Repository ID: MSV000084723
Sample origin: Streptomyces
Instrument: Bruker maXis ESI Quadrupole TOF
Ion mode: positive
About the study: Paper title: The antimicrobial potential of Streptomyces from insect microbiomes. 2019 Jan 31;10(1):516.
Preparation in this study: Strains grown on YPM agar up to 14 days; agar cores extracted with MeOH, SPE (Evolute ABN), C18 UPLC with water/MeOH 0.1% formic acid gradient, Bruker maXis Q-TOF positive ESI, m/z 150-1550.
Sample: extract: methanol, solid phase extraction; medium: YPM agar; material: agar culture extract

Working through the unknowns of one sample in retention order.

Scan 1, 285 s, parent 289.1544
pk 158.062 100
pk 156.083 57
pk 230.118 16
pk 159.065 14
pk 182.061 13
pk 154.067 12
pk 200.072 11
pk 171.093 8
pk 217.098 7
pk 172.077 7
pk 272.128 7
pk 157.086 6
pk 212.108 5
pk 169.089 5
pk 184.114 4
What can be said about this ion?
C16H21N2O3+; most likely C16H20N2O3 as [M+H]+. No structure assigned.
Fragment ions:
- 154.067: C11H8N+
- 156.083: C11H10N+
- 158.062: C10H8NO+
- 171.093: C11H11N2+
- 172.077: C11H10NO+
- 184.114: C13H14N+
- 200.072: C12H10NO2+
- 212.108: C14H14NO+
- 217.098: C12H13N2O2+
- 230.118: C14H16NO2+
- 272.128: C16H18NO3+

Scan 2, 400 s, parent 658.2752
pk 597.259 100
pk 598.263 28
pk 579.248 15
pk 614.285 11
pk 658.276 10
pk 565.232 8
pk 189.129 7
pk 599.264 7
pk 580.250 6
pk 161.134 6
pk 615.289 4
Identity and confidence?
C31H45N3NaO9S+; most likely C31H45N3O9S as [M+Na]+. No structure assigned.
Chance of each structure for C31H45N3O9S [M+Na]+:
- 4,5-Dihydrothiazinogeldanamycin, COc1c2c(O)c(c3c1NC(=O)CS3)NC(=O)C(C)=CCCC(OC)C(OC(N)=O)C(C)=CC(C)C(O)C(OC)CC(C)C2 0.46
- none of these 0.54
Fragment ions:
- 579.248: C30H40N2NaO6S+
- 597.259: C30H42N2NaO7S+
- 614.285: C30H45N3NaO7S+
- 658.276: precursor

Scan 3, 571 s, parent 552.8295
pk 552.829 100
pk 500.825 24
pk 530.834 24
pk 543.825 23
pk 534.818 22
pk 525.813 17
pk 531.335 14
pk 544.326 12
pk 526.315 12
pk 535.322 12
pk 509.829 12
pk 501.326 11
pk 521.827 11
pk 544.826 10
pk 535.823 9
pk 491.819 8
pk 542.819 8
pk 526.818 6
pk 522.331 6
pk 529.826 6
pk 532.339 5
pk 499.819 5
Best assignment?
Likely inorganic or metal-containing ion.

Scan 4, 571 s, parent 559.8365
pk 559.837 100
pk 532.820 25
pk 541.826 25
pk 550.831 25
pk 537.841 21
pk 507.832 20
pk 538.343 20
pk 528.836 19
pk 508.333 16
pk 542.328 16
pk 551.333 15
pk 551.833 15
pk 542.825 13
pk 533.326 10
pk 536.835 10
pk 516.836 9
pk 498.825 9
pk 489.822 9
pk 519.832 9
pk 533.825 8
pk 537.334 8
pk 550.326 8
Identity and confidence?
Likely inorganic or metal-containing ion.

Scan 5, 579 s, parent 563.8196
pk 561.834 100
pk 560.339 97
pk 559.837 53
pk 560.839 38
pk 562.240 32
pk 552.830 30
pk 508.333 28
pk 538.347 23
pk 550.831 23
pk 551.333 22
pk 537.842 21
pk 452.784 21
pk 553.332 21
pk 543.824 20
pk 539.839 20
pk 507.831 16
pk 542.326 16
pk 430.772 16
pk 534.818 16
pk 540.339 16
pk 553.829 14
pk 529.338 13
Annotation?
Likely inorganic or metal-containing ion. A better scan would help confirm this.

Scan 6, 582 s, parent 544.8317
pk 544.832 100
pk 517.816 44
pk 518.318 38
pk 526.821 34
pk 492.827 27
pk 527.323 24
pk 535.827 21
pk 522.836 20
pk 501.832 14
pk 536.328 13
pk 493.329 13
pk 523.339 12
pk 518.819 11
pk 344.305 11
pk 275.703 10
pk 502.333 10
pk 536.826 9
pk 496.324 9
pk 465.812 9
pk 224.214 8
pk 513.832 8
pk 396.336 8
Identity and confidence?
Neutral losses: H2O to 526.821, HNCO to 501.832.

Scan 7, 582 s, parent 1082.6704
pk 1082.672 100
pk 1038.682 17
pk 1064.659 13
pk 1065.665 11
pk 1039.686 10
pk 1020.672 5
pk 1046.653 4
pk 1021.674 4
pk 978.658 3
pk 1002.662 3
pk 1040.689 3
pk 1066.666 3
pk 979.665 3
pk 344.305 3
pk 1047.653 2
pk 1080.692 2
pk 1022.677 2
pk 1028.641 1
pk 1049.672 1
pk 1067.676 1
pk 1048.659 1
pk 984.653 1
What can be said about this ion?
[M+H]+ of C56H95N3O17; a weak lead is Shurimycin A, CNC(=N)NCCCC=CCCCC(C)C1OC(=O)C=CC=CC(C)C(O)CC(O)C(C)C(O)CCC(C)C(O)CC2(O)OC(CC(OC(=O)CC(=O)O)CC(O)CC(O)C(C)C(O)C(C)=CC=CC1C)CC(O)C2O or something close to it.
Chance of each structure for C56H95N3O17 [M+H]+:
- CN=C(NC)NCCCC=CCCCC(C)C1OC(=O)C=CC=CC(C)C(O)CC(O)C(C)C(O)CCC(C)C(O)CC2(O)OC(CC(OC(=O)CC(=O)O)CC(O)CC(O)CC(O)C(C)=CC=CC1C)CC(O)C2O 0.11
- Azalomycin F4, CN=C(N)NCCCC=CCCCC(C)C1OC(=O)C(C)=CC=CC(C)C(O)CC(O)C(C)C(O)CCC(C)C(O)CC2(O)OC(CC(O)CC(OC(=O)CC(=O)O)CC(O)CC(O)C(C)=CC=CC1C)CC(O)C2O 0.08
- Azalomycin F4a, CN=C(N)NCCCC=CCCCC(C)C1OC(=O)C(C)=CC=CC(C)C(O)CC(O)C(C)C(O)CCC(C)C(O)CC2(O)OC(CC(OC(=O)CC(=O)O)CC(O)CC(O)CC(O)C(C)=CC=CC1C)CC(O)C2O 0.06
- Shurimycin A, CNC(=N)NCCCC=CCCCC(C)C1OC(=O)C=CC=CC(C)C(O)CC(O)C(C)C(O)CCC(C)C(O)CC2(O)OC(CC(OC(=O)CC(=O)O)CC(O)CC(O)C(C)C(O)C(C)=CC=CC1C)CC(O)C2O 0.04
- none of these 0.71
Fragment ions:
- 344.305: C22H38N3+
- 1028.641: C56H90N3O14+
- 1038.682: C55H96N3O15+
- 1046.653: C56H92N3O15+
- 1064.659: C56H94N3O16+
- 1082.672: precursor

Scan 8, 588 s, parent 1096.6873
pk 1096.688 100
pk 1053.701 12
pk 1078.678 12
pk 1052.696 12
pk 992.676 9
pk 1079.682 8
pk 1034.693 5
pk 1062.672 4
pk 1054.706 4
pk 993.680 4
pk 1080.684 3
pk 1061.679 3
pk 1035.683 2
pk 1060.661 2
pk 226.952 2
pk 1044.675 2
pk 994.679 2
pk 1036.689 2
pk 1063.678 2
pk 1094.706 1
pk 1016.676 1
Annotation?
Composition C57H98N3O17+; not identified further.

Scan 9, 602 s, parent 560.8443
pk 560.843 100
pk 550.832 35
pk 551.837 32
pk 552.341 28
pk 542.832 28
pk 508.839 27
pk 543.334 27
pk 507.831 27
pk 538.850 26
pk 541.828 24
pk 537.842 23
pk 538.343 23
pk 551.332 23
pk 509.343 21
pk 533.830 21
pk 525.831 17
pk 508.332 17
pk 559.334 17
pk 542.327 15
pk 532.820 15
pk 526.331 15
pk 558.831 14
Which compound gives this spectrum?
Likely inorganic or metal-containing ion.

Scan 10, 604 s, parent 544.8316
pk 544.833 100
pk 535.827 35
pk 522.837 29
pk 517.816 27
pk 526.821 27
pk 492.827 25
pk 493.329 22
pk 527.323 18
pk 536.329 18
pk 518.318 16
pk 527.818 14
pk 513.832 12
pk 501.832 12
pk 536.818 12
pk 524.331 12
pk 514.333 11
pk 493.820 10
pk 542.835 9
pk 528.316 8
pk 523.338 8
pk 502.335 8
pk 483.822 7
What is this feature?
Neutral losses: H2O to 526.821, HNCO to 501.832.

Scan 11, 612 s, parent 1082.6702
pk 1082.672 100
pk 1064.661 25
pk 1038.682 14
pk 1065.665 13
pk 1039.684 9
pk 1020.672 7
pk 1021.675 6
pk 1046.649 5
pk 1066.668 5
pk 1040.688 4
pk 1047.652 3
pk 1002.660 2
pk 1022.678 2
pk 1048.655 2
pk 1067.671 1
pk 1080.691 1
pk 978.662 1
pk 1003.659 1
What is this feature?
[M+H]+ of C56H95N3O17; a weak lead is Shurimycin A, CNC(=N)NCCCC=CCCCC(C)C1OC(=O)C=CC=CC(C)C(O)CC(O)C(C)C(O)CCC(C)C(O)CC2(O)OC(CC(OC(=O)CC(=O)O)CC(O)CC(O)C(C)C(O)C(C)=CC=CC1C)CC(O)C2O or something close to it.
Chance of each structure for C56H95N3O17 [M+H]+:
- CN=C(NC)NCCCC=CCCCC(C)C1OC(=O)C=CC=CC(C)C(O)CC(O)C(C)C(O)CCC(C)C(O)CC2(O)OC(CC(OC(=O)CC(=O)O)CC(O)CC(O)CC(O)C(C)=CC=CC1C)CC(O)C2O 0.11
- Azalomycin F4, CN=C(N)NCCCC=CCCCC(C)C1OC(=O)C(C)=CC=CC(C)C(O)CC(O)C(C)C(O)CCC(C)C(O)CC2(O)OC(CC(O)CC(OC(=O)CC(=O)O)CC(O)CC(O)C(C)=CC=CC1C)CC(O)C2O 0.08
- Azalomycin F4a, CN=C(N)NCCCC=CCCCC(C)C1OC(=O)C(C)=CC=CC(C)C(O)CC(O)C(C)C(O)CCC(C)C(O)CC2(O)OC(CC(OC(=O)CC(=O)O)CC(O)CC(O)CC(O)C(C)=CC=CC1C)CC(O)C2O 0.06
- Shurimycin A, CNC(=N)NCCCC=CCCCC(C)C1OC(=O)C=CC=CC(C)C(O)CC(O)C(C)C(O)CCC(C)C(O)CC2(O)OC(CC(OC(=O)CC(=O)O)CC(O)CC(O)C(C)C(O)C(C)=CC=CC1C)CC(O)C2O 0.04
- none of these 0.71
Fragment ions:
- 1038.682: C55H96N3O15+
- 1046.649: C56H92N3O15+
- 1064.661: C56H94N3O16+
- 1082.672: precursor

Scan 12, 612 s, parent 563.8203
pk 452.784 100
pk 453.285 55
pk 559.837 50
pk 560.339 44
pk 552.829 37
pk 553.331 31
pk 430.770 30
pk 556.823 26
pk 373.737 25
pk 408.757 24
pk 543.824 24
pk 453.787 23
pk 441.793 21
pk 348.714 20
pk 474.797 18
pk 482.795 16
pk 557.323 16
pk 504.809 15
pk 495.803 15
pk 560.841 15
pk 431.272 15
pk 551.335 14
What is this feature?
Likely inorganic or metal-containing ion.

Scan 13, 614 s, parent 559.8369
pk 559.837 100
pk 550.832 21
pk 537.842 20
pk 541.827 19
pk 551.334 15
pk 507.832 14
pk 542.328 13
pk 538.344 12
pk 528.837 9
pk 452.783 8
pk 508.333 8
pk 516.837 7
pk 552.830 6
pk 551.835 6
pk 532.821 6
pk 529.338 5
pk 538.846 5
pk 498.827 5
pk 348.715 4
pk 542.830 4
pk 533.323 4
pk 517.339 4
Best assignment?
Likely inorganic or metal-containing ion.

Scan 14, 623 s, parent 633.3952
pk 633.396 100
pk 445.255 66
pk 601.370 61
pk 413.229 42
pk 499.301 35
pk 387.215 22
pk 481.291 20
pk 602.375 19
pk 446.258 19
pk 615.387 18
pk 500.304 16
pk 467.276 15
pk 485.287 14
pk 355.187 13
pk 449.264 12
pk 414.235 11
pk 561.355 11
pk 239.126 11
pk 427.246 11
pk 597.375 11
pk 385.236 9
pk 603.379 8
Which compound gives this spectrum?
Neutral losses: H2O to 615.387, CH4O to 601.370, 2 H2O to 597.375. Formula candidates: C36H58O7P+, score 0.20.

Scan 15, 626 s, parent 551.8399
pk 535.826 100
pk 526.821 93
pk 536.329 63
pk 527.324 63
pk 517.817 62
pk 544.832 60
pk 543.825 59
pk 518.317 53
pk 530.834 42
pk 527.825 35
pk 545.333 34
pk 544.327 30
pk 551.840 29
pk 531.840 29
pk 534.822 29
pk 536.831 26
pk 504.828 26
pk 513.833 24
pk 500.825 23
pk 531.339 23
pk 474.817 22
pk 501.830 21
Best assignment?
Likely inorganic or metal-containing ion.
